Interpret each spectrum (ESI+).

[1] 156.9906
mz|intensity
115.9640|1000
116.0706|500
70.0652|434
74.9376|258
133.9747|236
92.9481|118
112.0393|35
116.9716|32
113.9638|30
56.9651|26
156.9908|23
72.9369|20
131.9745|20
Likely inorganic or metal-containing ion. A better scan would help confirm this. RT = 801 s

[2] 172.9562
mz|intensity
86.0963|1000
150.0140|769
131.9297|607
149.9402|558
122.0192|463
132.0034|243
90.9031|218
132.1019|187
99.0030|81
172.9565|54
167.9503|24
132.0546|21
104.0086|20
Likely inorganic or metal-containing ion. A better scan would help confirm this. RT = 802 s

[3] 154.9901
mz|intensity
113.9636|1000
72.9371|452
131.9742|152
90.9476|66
Likely inorganic or metal-containing ion. RT = 803 s

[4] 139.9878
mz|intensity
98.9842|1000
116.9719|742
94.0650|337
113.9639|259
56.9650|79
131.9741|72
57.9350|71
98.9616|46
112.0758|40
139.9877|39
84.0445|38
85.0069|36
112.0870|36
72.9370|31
Likely inorganic or metal-containing ion. A better scan would help confirm this. RT = 802 s

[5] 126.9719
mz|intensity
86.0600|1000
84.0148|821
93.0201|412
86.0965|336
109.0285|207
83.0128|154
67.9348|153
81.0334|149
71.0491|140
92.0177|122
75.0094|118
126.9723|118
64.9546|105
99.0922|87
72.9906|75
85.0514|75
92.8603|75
Not annotated. RT = 802 s

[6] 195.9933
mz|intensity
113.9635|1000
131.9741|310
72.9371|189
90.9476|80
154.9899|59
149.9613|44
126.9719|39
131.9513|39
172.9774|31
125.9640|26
Likely inorganic or metal-containing ion. RT = 800 s

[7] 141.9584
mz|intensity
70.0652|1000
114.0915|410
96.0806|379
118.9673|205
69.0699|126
Unknown. RT = 801 s

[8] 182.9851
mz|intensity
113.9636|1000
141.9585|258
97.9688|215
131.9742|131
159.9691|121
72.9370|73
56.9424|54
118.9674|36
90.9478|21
Likely inorganic or metal-containing ion. RT = 802 s

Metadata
Organism: Nicotiana benthamiana
Instrument: Q Exactive
Study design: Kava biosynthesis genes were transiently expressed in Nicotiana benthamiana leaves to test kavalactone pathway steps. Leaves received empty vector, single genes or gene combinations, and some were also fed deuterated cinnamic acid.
Genotype: transient expression of PmSPS1, KOMT1 and CYP719A26
Title: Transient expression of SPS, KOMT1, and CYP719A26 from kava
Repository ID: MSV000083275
